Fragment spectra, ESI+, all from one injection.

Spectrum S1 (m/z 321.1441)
118.065 <0.03>
120.044 <0.11> "C7H6NO+"
122.060 <0.89> "C7H8NO+"
123.063 <0.03>
139.075 <0.28> "C8H11O2+"
144.080 <0.04> "C10H10N+"
146.060 <0.64> "C9H8NO+"
160.076 <1.00> "C10H10NO+"
161.079 <0.06>
163.086 <0.34> "C9H11N2O+"
164.071 <0.06> "C9H10NO2+"
183.065 <0.24> "C9H11O4+"
286.107 <0.16> "C16H16NO4+ (H2O + NH3 lost)"
304.118 <0.10> "C16H18NO5+ (NH3 lost)"
Identity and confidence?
Tentative composition C16H21N2O5+. Confidence 0.82. Eluted at 6.4 min.

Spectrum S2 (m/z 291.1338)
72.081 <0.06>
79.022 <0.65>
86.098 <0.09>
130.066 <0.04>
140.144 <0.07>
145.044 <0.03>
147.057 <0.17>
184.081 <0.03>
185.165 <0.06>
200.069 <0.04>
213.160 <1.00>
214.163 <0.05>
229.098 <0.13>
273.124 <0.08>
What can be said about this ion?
Composition C15H19N2O4+; not identified further. A better scan would help confirm this. Much of the strong signal is not assigned to this ion. Eluted at 5.1 min.

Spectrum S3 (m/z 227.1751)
86.097 <1.00> "C5H12N+"
98.097 <0.05> "C6H12N+"
114.091 <0.27> "C6H12NO+"
154.160 <0.14> "C10H20N+ (C2H3NO2 lost)"
182.155 <0.18> "C11H20NO+ (CH3NO lost)"
199.179 <0.15>
227.175 <0.26> "C12H23N2O2+ (precursor)"
Annotation?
[M+H]+ of C12H22N2O2; a weak lead is Cyclo(L-leucyl-leucyl), CC(C)CC1NC(=O)C(CC(C)C)NC1=O or something close to it. Likely class: Carboxylic acids and derivatives. Confidence 0.51. Eluted at 6.1 min.
Candidates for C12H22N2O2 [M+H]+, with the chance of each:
Cyclo(L-leucyl-leucyl), CC(C)CC1NC(=O)C(CC(C)C)NC1=O, p=0.51
Cyclo-(Leu-Ile), CCC(C)C1N=C(O)C(CC(C)C)N=C1O, p=0.04
other, p=0.45

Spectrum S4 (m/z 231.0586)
88.021 <0.18> "C3H6NS+"
89.039 <0.05> "C7H5+"
116.049 <0.17> "C8H6N+"
144.045 <1.00> "C9H6NO+ (C3H5NS lost)"
145.049 <0.03>
What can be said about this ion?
Tentatively 3-(4,5-dihydro-1,3-thiazole-2-carbonyl)-1H-indole, O=C(C1=NCCS1)c1c[nH]c2ccccc12 (C12H10N2OS, [M+H]+). Likely class: Indoles and derivatives. Confidence 0.56. Eluted at 7.4 min.
Candidates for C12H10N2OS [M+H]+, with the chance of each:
3-(4,5-dihydro-1,3-thiazole-2-carbonyl)-1H-indole, O=C(C1=NCCS1)c1c[nH]c2ccccc12, p=0.56
other, p=0.44

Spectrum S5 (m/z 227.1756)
69.071 <0.03>
86.097 <1.00> "C5H12N+"
114.092 <0.22> "C6H12NO+"
143.122 <0.03>
154.159 <0.26> "C10H20N+ (C2H3NO2 lost)"
182.154 <0.11> "C11H20NO+ (CH3NO lost)"
199.180 <0.07>
227.175 <0.08> "C12H23N2O2+ (precursor)"
Annotation?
[M+H]+ of C12H22N2O2; a weak lead is Cyclo(L-leucyl-leucyl), CC(C)CC1NC(=O)C(CC(C)C)NC1=O or something close to it. Likely class: Carboxylic acids and derivatives. Confidence 0.51. Eluted at 5.9 min.
Candidates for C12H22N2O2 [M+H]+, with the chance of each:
Cyclo(L-leucyl-leucyl), CC(C)CC1NC(=O)C(CC(C)C)NC1=O, p=0.51
Cyclo-(Leu-Ile), CCC(C)C1N=C(O)C(CC(C)C)N=C1O, p=0.04
other, p=0.45

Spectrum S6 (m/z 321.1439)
94.065 <0.07> "C6H8N+"
120.045 <0.10> "C7H6NO+"
122.060 <0.91> "C7H8NO+"
123.064 <0.06>
139.076 <0.25> "C8H11O2+"
143.074 <0.10>
144.080 <0.08> "C10H10N+"
146.061 <0.69> "C9H8NO+"
160.076 <1.00> "C10H10NO+"
163.087 <0.35> "C9H11N2O+"
183.066 <0.26> "C9H11O4+"
188.072 <0.08>
286.108 <0.10> "C16H16NO4+ (H2O + NH3 lost)"
304.120 <0.09>
What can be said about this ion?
Tentative composition C16H21N2O5+. Confidence 0.82. Eluted at 6.4 min.

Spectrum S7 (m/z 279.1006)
155.059 <0.05>
189.070 <0.09> "C15H9+ (C3H6O3 lost)"
213.070 <0.06> "C17H9+ (CH6O3 lost)"
214.076 <0.04>
215.086 <0.51> "C17H11+ (CH2O2 + H2O lost)"
216.087 <0.09>
233.095 <0.08> "C17H13O+ (CH2O2 lost)"
242.074 <0.13> "C18H10O+•"
243.079 <0.19>
244.085 <0.04>
261.091 <1.00> "C18H13O2+ (H2O lost)"
262.094 <0.15>
Best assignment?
Ion C18H15O3+, likely [M+H]+ of C18H14O3; structure open. Confidence 0.86. Eluted at 6.3 min.

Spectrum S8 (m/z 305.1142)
92.050 <0.07> "C6H6N+"
94.065 <0.08> "C6H8N+"
122.060 <0.28> "C7H8NO+"
130.065 <0.07> "C9H8N+"
139.075 <0.14> "C8H11O2+"
144.082 <0.30> "C10H10N+"
146.060 <0.36> "C9H8NO+"
148.038 <0.08>
150.054 <0.07> "C8H8NO2+"
160.076 <0.35> "C10H10NO+"
172.075 <1.00> "C11H10NO+"
173.080 <0.08>
190.086 <0.12> "C11H12NO2+"
218.081 <0.62> "C12H12NO3+ (C3H5NO2 lost)"
Which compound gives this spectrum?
Ion C15H17N2O5+, likely [M+H]+ of C15H16N2O5; structure open. Confidence 0.82. Eluted at 6.4 min.

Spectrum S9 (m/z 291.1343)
104.051 <0.03>
105.033 <0.04>
113.059 <0.04>
117.060 <0.03>
120.047 <0.04>
130.032 <0.05>
146.061 <0.07> "C9H8NO+"
147.055 <1.00> "C8H7N2O+"
148.060 <0.05>
160.075 <0.18> "C10H10NO+"
215.082 <0.25> "C12H11N2O2+ (C3H8O2 lost)"
216.084 <0.07>
229.098 <0.14> "C13H13N2O2+ (C2H6O2 lost)"
259.109 <0.05> "C14H15N2O3+ (CH4O lost)"
Which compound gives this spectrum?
Ion C15H19N2O4+, likely [M+H]+ of C15H18N2O4; structure open. Confidence 0.86. Eluted at 5.1 min.

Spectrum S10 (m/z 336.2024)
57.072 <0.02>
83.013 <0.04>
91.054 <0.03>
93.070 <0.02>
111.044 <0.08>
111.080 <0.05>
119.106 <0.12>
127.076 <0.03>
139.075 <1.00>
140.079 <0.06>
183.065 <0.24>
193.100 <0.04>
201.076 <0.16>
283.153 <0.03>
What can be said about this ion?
Small ions: 111.044 C6H7O2+. Formula candidates: C15H30NO7+ (score 0.27, explains 66%). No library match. Eluted at 7.3 min.

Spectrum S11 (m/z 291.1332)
104.050 <0.02>
116.049 <0.03>
120.044 <0.03>
127.076 <0.16> "C7H11O2+"
128.080 <0.02>
130.029 <0.03>
146.060 <0.03>
147.055 <1.00> "C8H7N2O+"
148.059 <0.08>
188.143 <0.02>
215.082 <0.19> "C12H11N2O2+ (C3H8O2 lost)"
229.098 <0.04> "C13H13N2O2+ (C2H6O2 lost)"
259.110 <0.06>
291.135 <0.02> "C15H19N2O4+ (precursor)"
Best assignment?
Ion C15H19N2O4+, likely [M+H]+ of C15H18N2O4; structure open. Confidence 0.87. Eluted at 5.2 min.

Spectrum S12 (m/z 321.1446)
92.049 <0.06> "C6H6N+"
93.070 <0.06> "C7H9+"
115.044 <0.05>
120.044 <0.10> "C7H6NO+"
122.060 <0.99> "C7H8NO+"
139.075 <0.35> "C8H11O2+"
146.060 <0.75> "C9H8NO+"
160.076 <1.00> "C10H10NO+"
163.086 <0.43> "C9H11N2O+"
164.075 <0.06>
183.067 <0.19>
188.073 <0.08>
286.103 <0.06>
304.116 <0.11>
What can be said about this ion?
Tentative composition C16H21N2O5+. Confidence 0.82. Eluted at 6.4 min.

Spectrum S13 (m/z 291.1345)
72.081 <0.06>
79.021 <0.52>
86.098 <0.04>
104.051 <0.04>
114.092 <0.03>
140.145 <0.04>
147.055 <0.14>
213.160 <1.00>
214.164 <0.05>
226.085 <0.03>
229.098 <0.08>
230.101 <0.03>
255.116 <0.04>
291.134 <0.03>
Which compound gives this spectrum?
Composition C15H19N2O4+; not identified further. A better scan would help confirm this. Much of the strong signal is not assigned to this ion. Eluted at 5.1 min.

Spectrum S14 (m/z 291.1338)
79.021 <0.05>
104.051 <0.03>
115.052 <0.04>
130.027 <0.03>
130.066 <0.06> "C9H8N+"
147.055 <1.00> "C8H7N2O+"
160.076 <0.10> "C10H10NO+"
213.160 <0.05>
215.082 <0.12> "C12H11N2O2+ (C3H8O2 lost)"
229.101 <0.07>
259.108 <0.03>
273.129 <0.03>
Best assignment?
Ion C15H19N2O4+, likely [M+H]+ of C15H18N2O4; structure open. Confidence 0.87. Eluted at 5.1 min.

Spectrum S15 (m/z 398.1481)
134.047 <0.07> "C5H4N5+"
147.053 <0.02>
147.117 <0.02>
152.055 <0.02>
165.021 <0.05> "C5H9O4S+"
182.049 <0.98> "C6H8N5S+"
183.049 <0.02>
184.045 <0.02>
231.067 <0.02>
248.097 <0.03>
266.107 <1.00> "C11H16N5OS+"
267.109 <0.07>
268.104 <0.02>
398.149 <0.28> "C16H24N5O5S+ (precursor)"
Best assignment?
Tentatively 2-Methylthioribosyl-trans-zeatin, CSc1nc(NCC=C(C)CO)c2ncn(C3OC(CO)C(O)C3O)c2n1 (C16H23N5O5S, [M+H]+). Confidence 0.70. Eluted at 5.2 min.
Candidates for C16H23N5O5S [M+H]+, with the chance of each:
2-Methylthioribosyl-trans-zeatin, CSc1nc(NCC=C(C)CO)c2ncn(C3OC(CO)C(O)C3O)c2n1, p=0.70
other, p=0.30

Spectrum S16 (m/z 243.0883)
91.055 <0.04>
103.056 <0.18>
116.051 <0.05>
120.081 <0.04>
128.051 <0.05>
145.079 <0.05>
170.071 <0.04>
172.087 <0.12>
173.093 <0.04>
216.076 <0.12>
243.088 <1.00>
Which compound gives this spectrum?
Small ions: 172.087 C10H10N3+, 170.071 C10H8N3+, 120.081 C8H10N+, 91.055 C7H7+. Commonly read as 120.081 (phenylalanine immonium), 91.055 (benzyl or tropylium), though other structures fit. No confident formula. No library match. Eluted at 5.3 min.

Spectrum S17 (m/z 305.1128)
70.029 <0.08> "C3H4NO+"
92.050 <0.09> "C6H6N+"
104.049 <0.07> "C7H6N+"
118.067 <0.07>
120.045 <0.07> "C7H6NO+"
130.065 <0.11> "C9H8N+"
144.081 <0.32> "C10H10N+"
146.060 <0.82> "C9H8NO+"
148.038 <0.12> "C8H6NO2+"
160.075 <0.22>
172.075 <1.00> "C11H10NO+"
173.083 <0.07>
190.085 <0.19>
218.081 <0.57> "C12H12NO3+ (C3H5NO2 lost)"
Best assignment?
Ion C15H17N2O5+, likely [M+H]+ of C15H16N2O5; structure open. Confidence 0.81. Eluted at 6.5 min.

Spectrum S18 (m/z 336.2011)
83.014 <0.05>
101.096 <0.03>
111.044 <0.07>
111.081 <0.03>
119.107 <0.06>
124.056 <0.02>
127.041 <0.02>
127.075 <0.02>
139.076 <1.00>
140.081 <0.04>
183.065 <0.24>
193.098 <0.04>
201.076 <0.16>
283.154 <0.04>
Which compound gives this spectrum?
Formula candidates: C15H30NO7+ (score 0.73, explains 68%). If right, neutral C15H26O7, [M+NH4]+. If C15H30NO7+: fragments: 183.065 C9H11O4+, 139.076 C8H11O2+, 119.107 C6H15O2+, 111.044 C6H7O2+, 83.014 C4H3O2+. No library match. Eluted at 7.3 min.

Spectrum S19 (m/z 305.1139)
122.060 <0.33> "C7H8NO+"
130.066 <0.08> "C9H8N+"
132.045 <0.27> "C8H6NO+"
139.076 <0.13> "C8H11O2+"
144.081 <0.35> "C10H10N+"
146.061 <0.40> "C9H8NO+"
147.066 <0.08>
148.040 <0.07> "C8H6NO2+"
150.055 <0.17> "C8H8NO2+"
160.076 <0.51> "C10H10NO+"
172.076 <1.00> "C11H10NO+"
190.087 <0.16> "C11H12NO2+"
218.081 <0.84> "C12H12NO3+ (C3H5NO2 lost)"
219.085 <0.12>
What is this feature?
Ion C15H17N2O5+, likely [M+H]+ of C15H16N2O5; structure open. Confidence 0.81. Eluted at 6.4 min.

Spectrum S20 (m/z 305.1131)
91.054 <0.06> "C7H7+"
104.051 <0.08>
118.065 <0.07> "C8H8N+"
120.045 <0.09> "C7H6NO+"
130.067 <0.10>
132.044 <0.21> "C8H6NO+"
144.081 <0.23> "C10H10N+"
146.060 <0.70> "C9H8NO+"
147.065 <0.07>
150.055 <0.10> "C8H8NO2+"
172.075 <1.00> "C11H10NO+"
190.086 <0.19> "C11H12NO2+"
218.080 <0.54> "C12H12NO3+ (C3H5NO2 lost)"
219.083 <0.08>
Best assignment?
Ion C15H17N2O5+, likely [M+H]+ of C15H16N2O5; structure open. Confidence 0.82. Eluted at 6.5 min.

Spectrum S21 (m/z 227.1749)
72.045 <0.05> "C3H6NO+"
85.042 <0.04>
86.097 <1.00> "C5H12N+"
87.100 <0.04>
114.091 <0.37> "C6H12NO+"
154.159 <0.20> "C10H20N+ (C2H3NO2 lost)"
155.160 <0.04>
182.155 <0.28>
199.180 <0.04>
227.175 <0.20> "C12H23N2O2+ (precursor)"
Identity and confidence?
[M+H]+ of C12H22N2O2; a weak lead is Cyclo(L-leucyl-leucyl), CC(C)CC1NC(=O)C(CC(C)C)NC1=O or something close to it. Likely class: Carboxylic acids and derivatives. Confidence 0.51. Eluted at 6.0 min.
Candidates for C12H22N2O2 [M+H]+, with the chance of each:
Cyclo(L-leucyl-leucyl), CC(C)CC1NC(=O)C(CC(C)C)NC1=O, p=0.51
Cyclo-(Leu-Ile), CCC(C)C1N=C(O)C(CC(C)C)N=C1O, p=0.04
other, p=0.45

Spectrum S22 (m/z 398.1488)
134.045 <0.06> "C4H8NO4+"
182.049 <0.96> "C6H8N5S+"
183.051 <0.02>
216.047 <0.02>
231.071 <0.03>
248.097 <0.05> "C11H14N5S+"
266.107 <1.00> "C11H16N5OS+ (*n1cnc2c(NCC=C(C)CO)nc(SC)nc21)"
267.107 <0.09>
398.151 <0.19> "C16H24N5O5S+ (precursor)"
What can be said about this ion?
Likely 2-Methylthioribosyl-trans-zeatin, CSc1nc(NCC=C(C)CO)c2ncn(C3OC(CO)C(O)C3O)c2n1 (C16H23N5O5S, [M+H]+). Confidence 0.70. Eluted at 5.2 min.
Candidates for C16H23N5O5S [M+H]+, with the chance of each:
2-Methylthioribosyl-trans-zeatin, CSc1nc(NCC=C(C)CO)c2ncn(C3OC(CO)C(O)C3O)c2n1, p=0.70
other, p=0.30

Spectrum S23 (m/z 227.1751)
44.050 <0.03>
69.071 <0.04> "C5H9+"
86.097 <1.00> "C5H12N+"
87.102 <0.05>
114.092 <0.20> "C6H12NO+"
154.159 <0.38> "C10H20N+ (C2H3NO2 lost)"
155.164 <0.03>
182.153 <0.14> "C11H20NO+ (CH3NO lost)"
199.182 <0.14>
227.176 <0.13> "C12H23N2O2+ (precursor)"
Which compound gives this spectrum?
[M+H]+ of C12H22N2O2; a weak lead is Cyclo(L-leucyl-leucyl), CC(C)CC1NC(=O)C(CC(C)C)NC1=O or something close to it. Likely class: Carboxylic acids and derivatives. Confidence 0.51. Eluted at 5.9 min.
Candidates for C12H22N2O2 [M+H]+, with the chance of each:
Cyclo(L-leucyl-leucyl), CC(C)CC1NC(=O)C(CC(C)C)NC1=O, p=0.51
Cyclo-(Leu-Ile), CCC(C)C1N=C(O)C(CC(C)C)N=C1O, p=0.04
other, p=0.45

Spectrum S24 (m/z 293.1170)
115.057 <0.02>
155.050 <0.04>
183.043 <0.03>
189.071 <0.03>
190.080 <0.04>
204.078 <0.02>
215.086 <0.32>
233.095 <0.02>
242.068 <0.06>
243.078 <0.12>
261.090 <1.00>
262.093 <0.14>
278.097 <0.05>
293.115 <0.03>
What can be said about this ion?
Precursor loses CH4O to 261.090. Formula candidates: C19H17O3+ (score 0.86, explains 47%). If C19H17O3+: fragments: 261.090 C18H13O2+, 215.086 C17H11+, 155.050 C11H7O+. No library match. Eluted at 6.8 min.

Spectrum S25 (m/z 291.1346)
72.082 <0.12> "C4H10N+"
79.022 <0.67>
130.065 <0.14> "C9H8N+"
140.144 <0.09>
147.055 <0.94> "C8H7N2O+"
158.062 <0.10>
160.076 <0.11> "C10H10NO+"
200.071 <0.11> "C12H10NO2+ (C3H9NO2 lost)"
212.070 <0.09> "C13H10NO2+ (C2H9NO2 lost)"
213.159 <1.00>
226.087 <0.09> "C14H12NO2+ (CH7NO2 lost)"
229.098 <0.35> "C13H13N2O2+ (C2H6O2 lost)"
255.112 <0.21> "C15H15N2O2+ (2 H2O lost)"
273.125 <0.19>
Annotation?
Ion C15H19N2O4+, likely [M+H]+ of C15H18N2O4; structure open. A better scan would help confirm this. Confidence 0.82. Eluted at 5.1 min.

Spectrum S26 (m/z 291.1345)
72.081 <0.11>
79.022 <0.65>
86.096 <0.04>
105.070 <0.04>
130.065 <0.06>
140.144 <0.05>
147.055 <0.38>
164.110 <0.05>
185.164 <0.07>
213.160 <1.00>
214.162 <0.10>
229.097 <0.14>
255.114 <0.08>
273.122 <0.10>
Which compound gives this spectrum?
Composition C15H19N2O4+; not identified further. A better scan would help confirm this. Much of the strong signal is not assigned to this ion. Eluted at 5.1 min.

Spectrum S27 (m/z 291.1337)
55.054 <0.06> "C4H7+"
117.062 <0.05>
120.046 <0.05>
127.077 <0.07>
128.051 <0.14> "C9H6N+"
147.055 <1.00> "C8H7N2O+"
160.076 <0.17> "C10H10NO+"
212.069 <0.05>
215.082 <0.29> "C12H11N2O2+ (C3H8O2 lost)"
229.097 <0.13> "C13H13N2O2+ (C2H6O2 lost)"
230.108 <0.05>
259.109 <0.07> "C14H15N2O3+ (CH4O lost)"
What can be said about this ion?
Ion C15H19N2O4+, likely [M+H]+ of C15H18N2O4; structure open. Confidence 0.87. Eluted at 5.1 min.

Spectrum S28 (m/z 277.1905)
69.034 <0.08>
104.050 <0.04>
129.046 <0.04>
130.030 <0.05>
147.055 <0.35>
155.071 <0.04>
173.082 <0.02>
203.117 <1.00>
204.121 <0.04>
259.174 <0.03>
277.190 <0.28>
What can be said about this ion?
Ion C16H25N2O2+, likely [M+H]+ of C16H24N2O2; structure open. Eluted at 6.9 min.

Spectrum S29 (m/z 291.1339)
104.049 <0.02>
113.059 <0.06> "C6H9O2+"
116.051 <0.02>
127.075 <0.19> "C7H11O2+"
130.064 <0.03>
146.058 <0.06>
147.055 <1.00> "C8H7N2O+"
148.059 <0.05>
160.077 <0.04>
188.143 <0.02>
215.082 <0.15> "C12H11N2O2+ (C3H8O2 lost)"
229.098 <0.10> "C13H13N2O2+ (C2H6O2 lost)"
231.077 <0.03>
259.107 <0.03>
Annotation?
Ion C15H19N2O4+, likely [M+H]+ of C15H18N2O4; structure open. Confidence 0.87. Eluted at 5.2 min.

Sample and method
Organism or sample type: Streptomyces sp. BRA-346
Mass spectrometer: ESI-qQTOF Impact II
Preparation in this study: Cultures 7 days at 28 C, ethyl acetate extraction; 2 ul injected on BEH C18 column, water/acetonitrile gradient with formic acid; Bruker Impact II QqTOF, positive mode, data-dependent MS/MS.
Extract: ethyl acetate crude extract
Method: positive mode UPLC-MS/MS
Medium: TSBY
Title: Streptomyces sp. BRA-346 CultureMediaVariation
Tags: Marine Bacteria, Epoxyketone peptides, Proteasome inhibitors, Lipopeptides, Metabolomics, NP3_MS_Workflow
